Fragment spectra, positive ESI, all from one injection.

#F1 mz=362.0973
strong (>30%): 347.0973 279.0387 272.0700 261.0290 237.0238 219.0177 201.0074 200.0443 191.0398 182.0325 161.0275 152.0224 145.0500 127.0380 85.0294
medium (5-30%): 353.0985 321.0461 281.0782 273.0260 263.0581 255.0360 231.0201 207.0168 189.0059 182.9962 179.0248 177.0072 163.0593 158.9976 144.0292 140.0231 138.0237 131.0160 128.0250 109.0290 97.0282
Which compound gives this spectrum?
Neutral losses: C6H10O5 to 200.0443. Small ions: 109.0290 C6H5O2+. tR 0.4 min.

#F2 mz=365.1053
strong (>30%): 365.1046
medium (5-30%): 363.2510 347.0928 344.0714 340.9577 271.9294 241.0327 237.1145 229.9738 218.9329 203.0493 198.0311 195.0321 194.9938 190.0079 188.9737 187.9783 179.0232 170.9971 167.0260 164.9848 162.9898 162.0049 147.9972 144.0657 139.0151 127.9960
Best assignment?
Composition C12H22NaO11+; not identified further. A better scan would help confirm this. tR 0.9 min.

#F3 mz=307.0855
strong (>30%): 307.0857 [C13H15N4O3S+ (precursor)] 242.1095 241.1074 [C13H13N4O+] 213.1126 [C12H13N4+] 204.0446 [C6H10N3O3S+] 186.0325 [C6H8N3O2S+] 184.0062 [C7H6NO3S+] 124.0861 [C6H10N3+] 123.0783 [C6H9N3+•] 120.0440 [C7H6NO+]
medium (5-30%): 305.1586 285.1921 271.0851 268.9408 235.9863 222.0490 214.1255 213.0861 212.1060 205.0506 204.0835 [C12H14NS+] 183.0776 141.9609 138.0246 136.0399 [C7H6NO2+] 132.9535 125.0884 122.0736 [C8H10O+•] 121.0569 113.0603 [C6H9O2+] 108.0701 108.0471 [C3H10NOS+] 96.0689 95.0672 95.0171 93.0294
What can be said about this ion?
[M+H]+ of C13H14N4O3S; best candidate, uncertain: Cc1cc(C)nc(NS(=O)(=O)c2ccc(NC=O)cc2)n1. Class: Benzene and substituted derivatives. (p = 0.69). tR 2.6 min.
Chance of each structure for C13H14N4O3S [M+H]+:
Cc1cc(C)nc(NS(=O)(=O)c2ccc(NC=O)cc2)n1 (69%)
not listed (31%)

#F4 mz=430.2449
strong (>30%): 216.1230 [C10H18NO4+] 159.0665
medium (5-30%): 217.1255 123.1156 115.0383 [C5H7O3+] 102.0932
weak (<5%): 430.2417 [C21H36NO8+ (precursor)] 380.9038 343.9171 339.2372 337.1905 330.4017 327.0110 326.0230 316.9278 305.0219 298.9467 286.0199 273.9084 259.8655 255.0892 253.9192 252.9824 243.1468 228.9916 220.8689 219.0991 216.1632 208.9845 205.0486 176.0929 133.0455 126.9457 99.0460 84.0890
Identity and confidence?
Best ion formula, uncertain: C21H36NO8+. A better scan would help confirm this. (p = 0.79). tR 3.4 min.

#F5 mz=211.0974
strong (>30%): 105.0338 [C7H5O+]
medium (5-30%): 150.0639 149.0598 [C9H9O2+] 112.9935 106.0365 81.9616
weak (<5%): 158.9973 152.9486 148.1225 145.0484 128.0610 127.0052 123.0571 108.0505 102.0471 98.9874
Identity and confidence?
[M+H]+ of C11H14O4; best candidate, uncertain: 2-(2-Hydroxyethoxy)ethyl benzoate, O=C(OCCOCCO)c1ccccc1. Class: Benzene and substituted derivatives. A better scan would help confirm this. (p = 0.65). tR 3.7 min.
Chance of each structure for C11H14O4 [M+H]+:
2-(2-Hydroxyethoxy)ethyl benzoate, O=C(OCCOCCO)c1ccccc1 (65%)
not listed (35%)

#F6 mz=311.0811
strong (>30%): 156.0768 [C6H10N3O2+ from *Nc1cc(OC)nc(OC)n1] 108.0446 [C6H6NO+]
medium (5-30%): 311.0817 [C12H15N4O4S+ (precursor)] 245.1040 [C12H13N4O2+] 230.0807 218.0225 [C6H8N3O4S+ from *S(=O)(=O)Nc1cc(OC)nc(OC)n1] 173.0574 [C9H7N3O+•] 157.0797 156.0114 [C6H6NO2S+ from *S(=O)(=O)c1ccc(N)cc1] 155.0681 154.0608 [C6H8N3O2+ from *Nc1cc(OC)nc(OC)n1] 141.0537 [C7H9O3+] 92.0505
weak (<5%): 246.1074 157.0487 157.0119 127.0498 110.0595 109.0470
Which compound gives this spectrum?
Likely Sulfadimethoxine, COc1cc(NS(=O)(=O)c2ccc(N)cc2)nc(OC)n1 (C12H14N4O4S, [M+H]+). (p = 0.79). tR 3.9 min.
Chance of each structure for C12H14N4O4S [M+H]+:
Sulfadimethoxine, COc1cc(NS(=O)(=O)c2ccc(N)cc2)nc(OC)n1 (79%)
sulphamoprine, COc1cc(OC)nc(NS(=O)(=O)c2ccc(N)cc2)n1 (9%)
Sulfadoxine, COc1ncnc(NS(=O)(=O)c2ccc(N)cc2)c1OC (5%)
not listed (7%)

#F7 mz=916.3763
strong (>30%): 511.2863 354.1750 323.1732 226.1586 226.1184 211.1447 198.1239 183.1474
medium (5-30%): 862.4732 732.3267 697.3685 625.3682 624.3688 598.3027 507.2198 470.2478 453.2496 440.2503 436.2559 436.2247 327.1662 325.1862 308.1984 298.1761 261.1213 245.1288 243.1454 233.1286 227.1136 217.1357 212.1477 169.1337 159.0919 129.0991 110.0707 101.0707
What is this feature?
Small ions: 169.1337 C9H17N2O+, 159.0919 C10H11N2+, 110.0707 C5H8N3+, 101.0707 C4H9N2O+. Possible markers: 110.0707 (histidine immonium). tR 5.0 min.

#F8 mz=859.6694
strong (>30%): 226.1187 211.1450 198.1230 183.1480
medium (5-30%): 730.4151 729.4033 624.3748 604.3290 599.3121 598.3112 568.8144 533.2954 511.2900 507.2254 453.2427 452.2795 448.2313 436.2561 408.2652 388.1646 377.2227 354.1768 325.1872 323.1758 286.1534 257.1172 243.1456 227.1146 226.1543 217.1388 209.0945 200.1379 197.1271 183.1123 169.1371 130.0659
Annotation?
Small ions: 130.0659 C9H8N+. Possible markers: 130.0659 (indole methylene). tR 5.0 min.

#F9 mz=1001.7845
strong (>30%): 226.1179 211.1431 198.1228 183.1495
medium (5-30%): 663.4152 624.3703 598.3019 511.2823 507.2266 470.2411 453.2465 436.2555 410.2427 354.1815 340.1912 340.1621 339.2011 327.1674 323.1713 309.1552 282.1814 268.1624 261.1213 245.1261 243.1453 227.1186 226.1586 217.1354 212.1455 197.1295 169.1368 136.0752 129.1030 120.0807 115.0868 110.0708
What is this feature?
Small ions: 129.1030 C6H13N2O+, 120.0807 C8H10N+, 115.0868 C5H11N2O+, 110.0708 C5H8N3+. tR 5.0 min.

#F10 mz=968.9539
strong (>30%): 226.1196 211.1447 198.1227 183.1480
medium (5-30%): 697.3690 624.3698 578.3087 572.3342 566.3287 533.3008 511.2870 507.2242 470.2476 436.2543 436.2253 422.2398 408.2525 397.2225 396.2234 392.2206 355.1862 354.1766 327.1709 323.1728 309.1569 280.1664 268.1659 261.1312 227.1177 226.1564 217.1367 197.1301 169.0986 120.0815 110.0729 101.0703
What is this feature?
Small ions: 120.0815 C8H10N+, 101.0703 C4H9N2O+. tR 5.0 min.

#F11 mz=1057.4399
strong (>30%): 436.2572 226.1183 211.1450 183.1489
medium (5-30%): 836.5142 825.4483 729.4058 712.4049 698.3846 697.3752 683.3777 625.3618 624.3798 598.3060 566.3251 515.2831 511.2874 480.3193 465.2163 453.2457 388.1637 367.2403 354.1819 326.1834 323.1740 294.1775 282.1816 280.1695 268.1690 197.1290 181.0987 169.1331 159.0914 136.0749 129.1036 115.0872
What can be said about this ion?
Small ions: 159.0914 C10H11N2+, 115.0872 C5H11N2O+. tR 5.1 min.

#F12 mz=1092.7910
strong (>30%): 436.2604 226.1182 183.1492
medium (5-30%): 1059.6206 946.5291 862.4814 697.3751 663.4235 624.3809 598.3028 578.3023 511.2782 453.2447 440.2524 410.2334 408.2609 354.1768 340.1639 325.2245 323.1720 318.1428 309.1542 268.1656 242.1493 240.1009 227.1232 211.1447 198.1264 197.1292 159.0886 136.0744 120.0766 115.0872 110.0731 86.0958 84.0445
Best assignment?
Small ions: 115.0872 C5H11N2O+, 86.0958 C5H12N+, 84.0445 C4H6NO+. Possible markers: 86.0958 (leucine or isoleucine immonium). tR 5.1 min.

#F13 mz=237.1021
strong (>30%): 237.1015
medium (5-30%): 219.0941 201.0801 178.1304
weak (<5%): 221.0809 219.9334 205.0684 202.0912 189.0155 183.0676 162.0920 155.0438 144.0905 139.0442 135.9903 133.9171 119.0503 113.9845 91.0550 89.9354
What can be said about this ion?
Best ion formula, uncertain: C15H13N2O+. A better scan would help confirm this. tR 5.1 min.

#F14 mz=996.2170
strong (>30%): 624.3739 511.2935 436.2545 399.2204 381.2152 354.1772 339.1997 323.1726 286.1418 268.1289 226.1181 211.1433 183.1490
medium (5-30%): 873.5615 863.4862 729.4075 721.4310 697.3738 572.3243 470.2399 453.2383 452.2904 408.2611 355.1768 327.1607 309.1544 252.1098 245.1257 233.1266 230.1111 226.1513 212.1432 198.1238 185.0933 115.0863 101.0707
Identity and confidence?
Small ions: 115.0863 C5H11N2O+, 101.0707 C4H9N2O+. tR 5.2 min.

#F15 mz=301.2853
strong (>30%): 240.2319 [C15H30NO+]
medium (5-30%): 241.2350 183.1763
weak (<5%): 242.2412 202.0102 167.0272 109.0992 95.0913
Annotation?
[M+H]+ of C17H36N2O2; a weak lead is lauramidopropyl dimethylamine oxide, CCCCCCCCCCCC(=O)NCCC[N+](C)(C)[O-] or something close to it. A better scan would help confirm this. (p = 0.55). tR 5.3 min.
Chance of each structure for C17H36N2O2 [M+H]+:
lauramidopropyl dimethylamine oxide, CCCCCCCCCCCC(=O)NCCC[N+](C)(C)[O-] (55%)
not listed (45%)

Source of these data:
Sample origin: Homo sapiens
Instrument: maXis
Extract: methanol-water (4:1)
Method: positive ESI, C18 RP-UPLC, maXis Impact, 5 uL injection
Material: breast milk
Clinical group: healthy
Tags: breast milk, GNPS, SEED CMI
